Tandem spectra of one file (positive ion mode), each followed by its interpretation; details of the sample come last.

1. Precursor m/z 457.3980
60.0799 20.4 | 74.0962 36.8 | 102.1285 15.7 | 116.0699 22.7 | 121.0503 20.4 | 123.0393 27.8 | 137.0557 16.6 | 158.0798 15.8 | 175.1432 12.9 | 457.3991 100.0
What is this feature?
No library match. Formula: undetermined. Low-mass fragments fit 116.0699 C5H10NO2+, 102.1285 C6H16N+, 74.0962 C4H12N+, 60.0799 C3H10N+. It comes off at 16.1 min.

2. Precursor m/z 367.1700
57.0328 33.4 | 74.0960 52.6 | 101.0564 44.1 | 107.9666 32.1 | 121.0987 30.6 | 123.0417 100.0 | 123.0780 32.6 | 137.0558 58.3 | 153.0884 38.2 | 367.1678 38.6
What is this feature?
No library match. Formula: undetermined. Low-mass fragments fit 74.0960 C4H12N+, 57.0328 C3H5O+. It comes off at 15.9 min.

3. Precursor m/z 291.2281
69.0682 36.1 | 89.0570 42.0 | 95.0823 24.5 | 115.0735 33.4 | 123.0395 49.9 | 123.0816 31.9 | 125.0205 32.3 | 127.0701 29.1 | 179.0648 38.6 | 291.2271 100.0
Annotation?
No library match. Formula: undetermined. It comes off at 15.8 min.

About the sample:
Species named by the depositors: Homo sapiens
Mass spectrometer: 6545 Q-TOF LC/MS
Data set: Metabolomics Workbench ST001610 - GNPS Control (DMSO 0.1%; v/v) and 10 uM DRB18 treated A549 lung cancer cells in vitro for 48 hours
